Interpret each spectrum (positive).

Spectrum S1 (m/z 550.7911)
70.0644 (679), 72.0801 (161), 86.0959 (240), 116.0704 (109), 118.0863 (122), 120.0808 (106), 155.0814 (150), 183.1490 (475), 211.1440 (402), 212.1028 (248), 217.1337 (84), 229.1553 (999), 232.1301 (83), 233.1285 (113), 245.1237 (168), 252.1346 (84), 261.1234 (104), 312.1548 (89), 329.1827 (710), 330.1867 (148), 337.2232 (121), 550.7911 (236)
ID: By mass alone: 118.0863 C5H12NO2+, 116.0704 C5H10NO2+, 86.0959 C5H12N+, 72.0801 C4H10N+, 70.0644 C4H8N+. Possible markers: 86.0959 (leucine or isoleucine immonium), 70.0644 (proline immonium). Formula: undetermined. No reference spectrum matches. It comes off at 395 s.

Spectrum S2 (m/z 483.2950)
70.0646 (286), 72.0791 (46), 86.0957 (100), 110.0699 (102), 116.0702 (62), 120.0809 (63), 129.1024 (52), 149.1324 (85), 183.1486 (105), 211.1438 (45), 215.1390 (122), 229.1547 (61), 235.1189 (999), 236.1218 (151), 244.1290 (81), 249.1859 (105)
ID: By mass alone: 149.1324 C11H17+, 116.0702 C5H10NO2+, 86.0957 C5H12N+, 70.0646 C4H8N+. Possible markers: 70.0646 (proline immonium). Formula: undetermined. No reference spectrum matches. It comes off at 399 s.

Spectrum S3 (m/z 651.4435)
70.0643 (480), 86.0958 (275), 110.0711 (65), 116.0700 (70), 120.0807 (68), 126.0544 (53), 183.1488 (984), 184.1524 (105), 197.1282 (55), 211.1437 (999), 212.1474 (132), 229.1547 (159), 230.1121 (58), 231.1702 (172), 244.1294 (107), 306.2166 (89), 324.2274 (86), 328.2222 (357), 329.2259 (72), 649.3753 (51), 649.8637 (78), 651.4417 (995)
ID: Ion C33H59N6O7+, likely [M+H]+ of C33H58N6O7; structure open. Estimated probability 0.75. It comes off at 401 s.
Assigned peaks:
651.4417 C33H59N6O7+ precursor
328.2222 C16H30N3O4+
324.2274 C17H30N3O3+
306.2166 C17H28N3O2+
244.1294 C10H18N3O4+
231.1702 C11H23N2O3+
230.1121 C9H16N3O4+
229.1547 C11H21N2O3+
197.1282 C10H17N2O2+
126.0544 C6H8NO2+
116.0700 C5H10NO2+
110.0711 C5H8N3+
86.0958 C5H12N+
70.0643 C4H8N+

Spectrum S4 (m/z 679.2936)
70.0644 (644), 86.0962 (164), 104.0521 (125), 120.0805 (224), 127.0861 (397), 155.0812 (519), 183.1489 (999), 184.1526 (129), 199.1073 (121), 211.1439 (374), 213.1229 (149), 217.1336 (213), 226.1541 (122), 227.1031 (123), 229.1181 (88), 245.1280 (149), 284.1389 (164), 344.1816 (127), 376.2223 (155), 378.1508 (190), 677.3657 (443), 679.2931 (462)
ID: Ion formula probably C35H43N4O10+. This spectrum alone may not be enough to confirm it. Estimated probability 0.66. It comes off at 402 s.
Ranked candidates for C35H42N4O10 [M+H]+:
22% Hv-NCC-1, COC(=O)C1C(=O)c2c([nH]c(Cc3[nH]c(C=O)c(C)c3CCO)c2C)C1c1[nH]c(CC2NC(=O)C(C(O)CO)=C2C)c(C)c1CCC(=O)O
78% not listed
Assigned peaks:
679.2931 C35H43N4O10+ precursor
376.2223 C20H30N3O4+
344.1816 C15H26N3O6+
284.1389 C16H18N3O2+
245.1280 C14H17N2O2+
229.1181 C10H17N2O4+
227.1031 C10H15N2O4+
226.1541 C11H20N3O2+
217.1336 C13H17N2O+
213.1229 C10H17N2O3+
199.1073 C9H15N2O3+
155.0812 C7H11N2O2+
127.0861 C6H11N2O+
86.0962 C5H12N+
70.0644 C4H8N+

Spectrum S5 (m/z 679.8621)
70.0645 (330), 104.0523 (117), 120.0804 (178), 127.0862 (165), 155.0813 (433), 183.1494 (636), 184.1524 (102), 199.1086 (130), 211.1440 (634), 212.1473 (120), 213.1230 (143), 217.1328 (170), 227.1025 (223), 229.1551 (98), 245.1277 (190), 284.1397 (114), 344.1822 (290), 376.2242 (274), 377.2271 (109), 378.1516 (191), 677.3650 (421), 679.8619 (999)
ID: By mass alone: 70.0645 C4H8N+. Possible markers: 70.0645 (proline immonium). Formula: undetermined. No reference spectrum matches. It comes off at 403 s.

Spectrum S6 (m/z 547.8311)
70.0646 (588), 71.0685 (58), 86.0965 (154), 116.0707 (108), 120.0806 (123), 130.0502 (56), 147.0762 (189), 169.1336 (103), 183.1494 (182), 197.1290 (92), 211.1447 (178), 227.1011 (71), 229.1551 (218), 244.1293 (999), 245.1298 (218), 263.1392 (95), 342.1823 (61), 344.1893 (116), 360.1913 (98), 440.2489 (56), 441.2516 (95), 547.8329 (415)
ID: By mass alone: 116.0707 C5H10NO2+, 86.0965 C5H12N+, 70.0646 C4H8N+. Possible markers: 86.0965 (leucine or isoleucine immonium), 70.0646 (proline immonium). Formula: undetermined. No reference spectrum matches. It comes off at 404 s.

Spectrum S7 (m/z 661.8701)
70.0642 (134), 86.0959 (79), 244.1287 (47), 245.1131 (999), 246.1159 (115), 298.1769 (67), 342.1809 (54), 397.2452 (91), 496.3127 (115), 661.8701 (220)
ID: By mass alone: 86.0959 C5H12N+, 70.0642 C4H8N+. Formula: undetermined. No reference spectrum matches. It comes off at 406 s.

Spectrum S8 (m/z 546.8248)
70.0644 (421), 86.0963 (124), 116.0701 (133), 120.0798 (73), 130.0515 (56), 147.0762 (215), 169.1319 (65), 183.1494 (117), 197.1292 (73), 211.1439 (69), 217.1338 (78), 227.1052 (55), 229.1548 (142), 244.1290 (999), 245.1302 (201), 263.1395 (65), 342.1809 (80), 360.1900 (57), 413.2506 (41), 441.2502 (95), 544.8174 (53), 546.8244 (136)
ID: By mass alone: 116.0701 C5H10NO2+, 86.0963 C5H12N+, 70.0644 C4H8N+. Possible markers: 70.0644 (proline immonium). Formula: undetermined. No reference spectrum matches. It comes off at 406 s.

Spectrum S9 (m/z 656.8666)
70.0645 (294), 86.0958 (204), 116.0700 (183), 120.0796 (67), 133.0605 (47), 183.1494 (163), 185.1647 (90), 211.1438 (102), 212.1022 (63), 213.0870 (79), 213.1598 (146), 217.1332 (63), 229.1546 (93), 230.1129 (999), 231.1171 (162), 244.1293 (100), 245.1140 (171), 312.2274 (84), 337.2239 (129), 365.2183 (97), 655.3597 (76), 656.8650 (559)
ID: By mass alone: 116.0700 C5H10NO2+, 86.0958 C5H12N+, 70.0645 C4H8N+. Possible markers: 86.0958 (leucine or isoleucine immonium), 70.0645 (proline immonium). Formula: undetermined. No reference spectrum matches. It comes off at 406 s.

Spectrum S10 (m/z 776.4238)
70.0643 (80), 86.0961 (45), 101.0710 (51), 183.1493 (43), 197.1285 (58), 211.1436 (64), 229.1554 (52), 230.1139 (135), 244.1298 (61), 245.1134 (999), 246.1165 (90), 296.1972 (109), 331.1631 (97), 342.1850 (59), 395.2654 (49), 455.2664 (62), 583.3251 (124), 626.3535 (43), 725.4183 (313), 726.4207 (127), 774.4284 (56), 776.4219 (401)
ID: By mass alone: 101.0710 C4H9N2O+, 70.0643 C4H8N+. Formula: undetermined. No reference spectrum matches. It comes off at 410 s.

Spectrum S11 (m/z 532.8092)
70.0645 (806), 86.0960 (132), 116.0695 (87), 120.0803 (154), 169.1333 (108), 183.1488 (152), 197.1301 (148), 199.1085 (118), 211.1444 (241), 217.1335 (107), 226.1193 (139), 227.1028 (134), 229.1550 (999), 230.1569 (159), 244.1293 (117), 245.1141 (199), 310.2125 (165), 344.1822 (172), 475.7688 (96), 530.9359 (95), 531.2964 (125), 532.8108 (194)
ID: By mass alone: 116.0695 C5H10NO2+, 86.0960 C5H12N+, 70.0645 C4H8N+. Possible markers: 70.0645 (proline immonium). Formula: undetermined. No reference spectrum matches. It comes off at 411 s.

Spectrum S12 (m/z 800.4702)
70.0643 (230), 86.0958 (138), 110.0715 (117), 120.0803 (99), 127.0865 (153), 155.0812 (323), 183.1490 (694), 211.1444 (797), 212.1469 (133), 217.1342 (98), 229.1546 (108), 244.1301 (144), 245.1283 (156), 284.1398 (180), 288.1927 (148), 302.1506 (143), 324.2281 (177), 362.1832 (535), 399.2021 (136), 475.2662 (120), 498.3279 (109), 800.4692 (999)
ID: By mass alone: 86.0958 C5H12N+, 70.0643 C4H8N+. Possible markers: 86.0958 (leucine or isoleucine immonium), 70.0643 (proline immonium). Formula: undetermined. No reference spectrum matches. It comes off at 413 s.

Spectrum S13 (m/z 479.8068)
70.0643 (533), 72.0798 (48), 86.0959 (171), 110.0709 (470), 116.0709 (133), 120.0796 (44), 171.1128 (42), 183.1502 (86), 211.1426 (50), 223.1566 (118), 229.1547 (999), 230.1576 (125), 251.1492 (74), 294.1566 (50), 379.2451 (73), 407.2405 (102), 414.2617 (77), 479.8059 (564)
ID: By mass alone: 116.0709 C5H10NO2+, 86.0959 C5H12N+, 70.0643 C4H8N+. Possible markers: 86.0959 (leucine or isoleucine immonium), 70.0643 (proline immonium). Formula: undetermined. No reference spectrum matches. It comes off at 414 s.

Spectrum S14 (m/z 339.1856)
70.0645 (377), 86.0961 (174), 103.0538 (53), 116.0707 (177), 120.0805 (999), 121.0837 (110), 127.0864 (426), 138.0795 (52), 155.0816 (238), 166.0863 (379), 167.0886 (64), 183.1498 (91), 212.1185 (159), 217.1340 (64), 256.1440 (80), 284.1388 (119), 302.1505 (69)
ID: By mass alone: 116.0707 C5H10NO2+, 86.0961 C5H12N+, 70.0645 C4H8N+. Possible markers: 86.0961 (leucine or isoleucine immonium), 70.0645 (proline immonium). Formula: undetermined. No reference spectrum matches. It comes off at 416 s.

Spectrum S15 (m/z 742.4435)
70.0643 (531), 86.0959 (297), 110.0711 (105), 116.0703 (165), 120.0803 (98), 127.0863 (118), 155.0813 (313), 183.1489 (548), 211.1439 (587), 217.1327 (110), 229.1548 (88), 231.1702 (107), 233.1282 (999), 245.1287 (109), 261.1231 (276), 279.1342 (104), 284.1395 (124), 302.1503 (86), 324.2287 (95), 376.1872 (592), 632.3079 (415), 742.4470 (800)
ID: Tentatively CCC(C)C(NC(=O)C1CCCN1C(=O)C(Cc1ccccc1)NC(=O)C1CCCN1C(=O)CN)C(=O)NC(CC(C)C)C(=O)NC(C(=O)O)C(C)C or a related isomer (C38H59N7O8, [M+H]+). Estimated probability 0.51. It comes off at 418 s.
Ranked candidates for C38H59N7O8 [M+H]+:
27% CCC(C)C(NC(=O)C(NC(=O)C1CCCN1C(=O)C(Cc1ccccc1)NC(=O)C1CCCN1C(=O)CN)C(C)CC)C(=O)NC(C(=O)O)C(C)C
10% CCC(C)C(NC(=O)C1CCCN1C(=O)C(Cc1ccccc1)NC(=O)C1CCCN1C(=O)CN)C(=O)NC(CC(C)C)C(=O)NC(C(=O)O)C(C)C
63% not listed
Assigned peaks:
742.4470 C38H60N7O8+ precursor
302.1503 C16H20N3O3+
284.1395 C16H18N3O2+
261.1231 C14H17N2O3+
245.1287 C14H17N2O2+
233.1282 C13H17N2O2+
231.1702 C11H23N2O3+
229.1548 C11H21N2O3+
217.1327 C13H17N2O+
155.0813 C7H11N2O2+
127.0863 C6H11N2O+
116.0703 C5H10NO2+
110.0711 C5H8N3+
86.0959 C5H12N+
70.0643 C4H8N+

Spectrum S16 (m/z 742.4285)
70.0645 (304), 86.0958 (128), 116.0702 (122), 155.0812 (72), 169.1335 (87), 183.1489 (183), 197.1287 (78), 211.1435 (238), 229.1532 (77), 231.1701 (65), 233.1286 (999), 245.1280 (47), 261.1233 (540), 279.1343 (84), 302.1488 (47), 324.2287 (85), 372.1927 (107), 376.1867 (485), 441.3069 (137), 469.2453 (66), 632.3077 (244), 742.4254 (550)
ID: By mass alone: 116.0702 C5H10NO2+, 86.0958 C5H12N+, 70.0645 C4H8N+. Possible markers: 70.0645 (proline immonium). Formula: undetermined. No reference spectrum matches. It comes off at 420 s.

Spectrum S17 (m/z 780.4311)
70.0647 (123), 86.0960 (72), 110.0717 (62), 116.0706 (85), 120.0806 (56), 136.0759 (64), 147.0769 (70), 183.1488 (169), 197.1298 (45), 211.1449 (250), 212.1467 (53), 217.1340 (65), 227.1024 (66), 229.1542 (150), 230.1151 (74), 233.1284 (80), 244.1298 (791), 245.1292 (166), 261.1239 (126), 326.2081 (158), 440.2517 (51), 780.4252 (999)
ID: By mass alone: 116.0706 C5H10NO2+, 86.0960 C5H12N+, 70.0647 C4H8N+. Possible markers: 70.0647 (proline immonium). Formula: undetermined. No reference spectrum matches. It comes off at 422 s.

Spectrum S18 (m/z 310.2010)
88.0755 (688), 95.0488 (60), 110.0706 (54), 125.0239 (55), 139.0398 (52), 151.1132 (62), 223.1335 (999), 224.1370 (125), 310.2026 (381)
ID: Formula candidates: C17H28NO4+ 0.80. If C17H28NO4+: fragment formulas: 223.1335 C13H19O3+, 139.0398 C7H7O3+, 125.0239 C6H5O3+, 95.0488 C6H7O+, 88.0755 C4H10NO+. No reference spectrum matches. It comes off at 422 s.

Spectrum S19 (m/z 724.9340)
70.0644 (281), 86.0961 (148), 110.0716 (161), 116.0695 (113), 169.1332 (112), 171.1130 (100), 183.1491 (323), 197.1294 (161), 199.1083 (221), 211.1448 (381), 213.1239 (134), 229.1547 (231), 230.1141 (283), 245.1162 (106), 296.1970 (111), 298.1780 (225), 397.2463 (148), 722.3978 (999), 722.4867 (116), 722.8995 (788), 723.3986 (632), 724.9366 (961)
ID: By mass alone: 116.0695 C5H10NO2+, 86.0961 C5H12N+, 70.0644 C4H8N+. Possible markers: 70.0644 (proline immonium). Formula: undetermined. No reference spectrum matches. It comes off at 423 s.

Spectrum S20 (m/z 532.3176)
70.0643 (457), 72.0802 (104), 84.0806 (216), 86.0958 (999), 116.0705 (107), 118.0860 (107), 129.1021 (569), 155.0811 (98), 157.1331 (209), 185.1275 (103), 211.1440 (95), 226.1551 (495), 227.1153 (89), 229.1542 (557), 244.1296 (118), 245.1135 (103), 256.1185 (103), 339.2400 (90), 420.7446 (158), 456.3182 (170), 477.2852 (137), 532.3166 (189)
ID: By mass alone: 118.0860 C5H12NO2+, 116.0705 C5H10NO2+, 86.0958 C5H12N+, 84.0806 C5H10N+, 72.0802 C4H10N+, 70.0643 C4H8N+. Possible markers: 86.0958 (leucine or isoleucine immonium), 84.0806 (lysine or pipecolate immonium), 70.0643 (proline immonium). Formula: undetermined. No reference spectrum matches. It comes off at 427 s.

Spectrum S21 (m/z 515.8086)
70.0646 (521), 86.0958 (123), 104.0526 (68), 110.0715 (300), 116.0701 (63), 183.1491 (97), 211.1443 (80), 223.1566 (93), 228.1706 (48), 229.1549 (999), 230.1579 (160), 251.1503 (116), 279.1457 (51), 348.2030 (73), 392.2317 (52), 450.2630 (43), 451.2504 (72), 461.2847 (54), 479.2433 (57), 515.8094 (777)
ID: By mass alone: 116.0701 C5H10NO2+, 86.0958 C5H12N+, 70.0646 C4H8N+. Possible markers: 70.0646 (proline immonium). Formula: undetermined. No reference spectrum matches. It comes off at 429 s.

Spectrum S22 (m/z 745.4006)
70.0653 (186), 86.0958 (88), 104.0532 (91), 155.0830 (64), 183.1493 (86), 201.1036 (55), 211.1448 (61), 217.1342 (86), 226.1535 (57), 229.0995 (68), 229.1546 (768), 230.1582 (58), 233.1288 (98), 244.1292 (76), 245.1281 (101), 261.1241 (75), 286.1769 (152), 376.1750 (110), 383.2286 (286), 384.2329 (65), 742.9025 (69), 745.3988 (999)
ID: By mass alone: 86.0958 C5H12N+, 70.0653 C4H8N+. Possible markers: 70.0653 (proline immonium). Formula: undetermined. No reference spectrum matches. It comes off at 433 s.

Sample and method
Organism: Burkholderia
Mass spectrometer: impact
Preparation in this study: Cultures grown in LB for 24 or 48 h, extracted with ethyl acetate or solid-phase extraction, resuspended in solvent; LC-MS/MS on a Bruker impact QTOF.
Run details: time: 48 h; strain: Burkholderia multivorans ATCC 17616; extract: solid-phase extraction; medium: LB
Data set: Burkholderia trimethoprim LB
Repository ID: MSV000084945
